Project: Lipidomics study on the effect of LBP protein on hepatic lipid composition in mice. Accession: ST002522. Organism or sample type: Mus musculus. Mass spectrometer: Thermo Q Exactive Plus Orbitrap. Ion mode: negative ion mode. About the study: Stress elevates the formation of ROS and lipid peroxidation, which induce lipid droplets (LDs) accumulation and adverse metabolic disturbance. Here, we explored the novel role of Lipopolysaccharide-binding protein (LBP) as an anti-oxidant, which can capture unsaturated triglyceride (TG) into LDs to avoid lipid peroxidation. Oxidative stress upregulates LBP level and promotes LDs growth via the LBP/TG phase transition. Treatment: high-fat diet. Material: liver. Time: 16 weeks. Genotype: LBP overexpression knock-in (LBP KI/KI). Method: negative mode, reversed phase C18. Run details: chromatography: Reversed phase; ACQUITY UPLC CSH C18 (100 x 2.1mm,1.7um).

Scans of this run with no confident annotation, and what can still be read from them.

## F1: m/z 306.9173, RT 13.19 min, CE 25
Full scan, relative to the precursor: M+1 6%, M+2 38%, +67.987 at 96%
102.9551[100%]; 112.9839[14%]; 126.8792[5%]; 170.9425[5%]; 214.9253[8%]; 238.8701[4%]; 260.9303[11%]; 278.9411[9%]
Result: Likely inorganic or metal-containing ion.

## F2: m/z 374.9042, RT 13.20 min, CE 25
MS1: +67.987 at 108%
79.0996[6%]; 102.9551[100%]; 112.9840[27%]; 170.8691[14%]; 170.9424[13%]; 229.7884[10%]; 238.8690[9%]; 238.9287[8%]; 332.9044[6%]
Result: Reads as salt cluster ion (C5H5O10ClNa5-).

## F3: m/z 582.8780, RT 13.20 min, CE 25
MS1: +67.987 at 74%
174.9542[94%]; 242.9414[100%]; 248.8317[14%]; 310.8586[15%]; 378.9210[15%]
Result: Likely inorganic or metal-containing ion.

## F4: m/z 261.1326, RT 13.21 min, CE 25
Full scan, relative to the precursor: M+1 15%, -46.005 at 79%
110.9245[5%]; 125.0954[43%] "C8H13O- loss of C4H8O5"; 126.9033[28%]; 187.0956[100%] "C9H15O4- loss of C3H6O2"; 214.9238[9%]; 219.9210[4%]; 261.1333[54%] "C12H21O6- (precursor)"
Result: Best ion formula, uncertain: C12H21O6-. Another ion of the same compound would help confirm this.

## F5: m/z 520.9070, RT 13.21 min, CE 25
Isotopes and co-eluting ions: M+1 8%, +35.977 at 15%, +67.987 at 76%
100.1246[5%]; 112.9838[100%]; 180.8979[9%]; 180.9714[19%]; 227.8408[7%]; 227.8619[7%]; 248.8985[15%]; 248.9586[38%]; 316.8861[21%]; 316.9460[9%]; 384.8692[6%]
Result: Likely inorganic or metal-containing ion.

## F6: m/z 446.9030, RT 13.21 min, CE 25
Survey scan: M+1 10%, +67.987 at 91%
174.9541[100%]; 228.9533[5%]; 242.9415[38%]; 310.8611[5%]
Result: Likely inorganic or metal-containing ion.

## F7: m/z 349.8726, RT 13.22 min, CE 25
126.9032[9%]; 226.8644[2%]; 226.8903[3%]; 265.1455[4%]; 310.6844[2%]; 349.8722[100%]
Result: Likely inorganic or metal-containing ion.

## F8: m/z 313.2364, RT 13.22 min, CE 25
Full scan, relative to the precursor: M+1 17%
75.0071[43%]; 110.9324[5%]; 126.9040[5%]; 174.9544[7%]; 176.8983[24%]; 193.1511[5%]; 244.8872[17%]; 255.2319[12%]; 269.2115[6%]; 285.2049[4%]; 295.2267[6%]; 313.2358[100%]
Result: Best ion formula, uncertain: C18H33O4-.

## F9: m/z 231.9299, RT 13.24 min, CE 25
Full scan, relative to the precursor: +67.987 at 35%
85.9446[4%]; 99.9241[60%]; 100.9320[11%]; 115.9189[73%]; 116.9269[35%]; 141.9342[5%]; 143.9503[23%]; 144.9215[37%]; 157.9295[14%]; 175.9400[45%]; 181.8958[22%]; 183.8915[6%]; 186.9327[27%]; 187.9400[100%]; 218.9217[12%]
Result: Likely inorganic or metal-containing ion.

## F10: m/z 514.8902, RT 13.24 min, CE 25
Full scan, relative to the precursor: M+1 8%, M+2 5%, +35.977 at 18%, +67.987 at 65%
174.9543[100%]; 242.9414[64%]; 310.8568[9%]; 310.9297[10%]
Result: Likely inorganic or metal-containing ion.

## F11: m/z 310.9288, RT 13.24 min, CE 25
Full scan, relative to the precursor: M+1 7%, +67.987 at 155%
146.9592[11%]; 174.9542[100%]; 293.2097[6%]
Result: Likely inorganic or metal-containing ion.

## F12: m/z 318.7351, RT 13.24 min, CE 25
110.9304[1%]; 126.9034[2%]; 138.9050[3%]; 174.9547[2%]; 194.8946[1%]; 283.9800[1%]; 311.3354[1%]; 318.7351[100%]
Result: Likely inorganic or metal-containing ion.

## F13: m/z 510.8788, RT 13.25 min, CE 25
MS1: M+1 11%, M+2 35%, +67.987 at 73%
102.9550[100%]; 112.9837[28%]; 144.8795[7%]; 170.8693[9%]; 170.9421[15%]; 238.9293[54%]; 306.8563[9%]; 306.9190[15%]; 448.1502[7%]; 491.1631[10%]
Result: Likely inorganic or metal-containing ion.

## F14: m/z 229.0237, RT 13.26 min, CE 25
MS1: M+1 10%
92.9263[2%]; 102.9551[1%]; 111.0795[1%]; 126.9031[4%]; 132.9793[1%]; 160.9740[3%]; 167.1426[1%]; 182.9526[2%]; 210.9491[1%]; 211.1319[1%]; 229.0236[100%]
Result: Likely inorganic or metal-containing ion.

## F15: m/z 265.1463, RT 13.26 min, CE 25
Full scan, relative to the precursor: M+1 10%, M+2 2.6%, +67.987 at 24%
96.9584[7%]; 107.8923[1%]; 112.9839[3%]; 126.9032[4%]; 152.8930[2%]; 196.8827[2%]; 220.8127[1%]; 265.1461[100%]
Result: Likely inorganic or metal-containing ion.

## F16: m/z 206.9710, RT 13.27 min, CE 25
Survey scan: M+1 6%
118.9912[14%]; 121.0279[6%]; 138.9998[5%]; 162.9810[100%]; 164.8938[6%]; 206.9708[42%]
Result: Likely inorganic or metal-containing ion. This scan alone may not settle the call.

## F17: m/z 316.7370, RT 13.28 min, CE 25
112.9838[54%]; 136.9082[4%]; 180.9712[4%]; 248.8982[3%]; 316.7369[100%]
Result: Likely inorganic or metal-containing ion.

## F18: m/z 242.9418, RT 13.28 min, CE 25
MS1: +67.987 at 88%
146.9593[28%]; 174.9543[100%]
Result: Likely inorganic or metal-containing ion. This scan alone may not settle the call.

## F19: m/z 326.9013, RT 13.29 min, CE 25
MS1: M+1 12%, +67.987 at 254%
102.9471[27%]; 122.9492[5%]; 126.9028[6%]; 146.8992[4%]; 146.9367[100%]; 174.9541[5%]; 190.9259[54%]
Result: Likely inorganic or metal-containing ion.

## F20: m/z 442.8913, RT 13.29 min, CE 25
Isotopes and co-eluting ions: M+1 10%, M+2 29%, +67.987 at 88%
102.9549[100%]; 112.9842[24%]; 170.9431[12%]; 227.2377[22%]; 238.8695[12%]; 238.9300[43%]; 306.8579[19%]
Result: Likely inorganic or metal-containing ion.

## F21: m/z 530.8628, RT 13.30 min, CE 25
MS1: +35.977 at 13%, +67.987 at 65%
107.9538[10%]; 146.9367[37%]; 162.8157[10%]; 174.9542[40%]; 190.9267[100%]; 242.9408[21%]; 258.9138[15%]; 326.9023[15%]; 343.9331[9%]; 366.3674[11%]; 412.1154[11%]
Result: Likely inorganic or metal-containing ion.

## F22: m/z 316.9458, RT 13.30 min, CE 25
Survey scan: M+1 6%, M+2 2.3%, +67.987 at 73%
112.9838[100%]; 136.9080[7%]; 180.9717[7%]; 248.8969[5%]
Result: Likely inorganic or metal-containing ion.
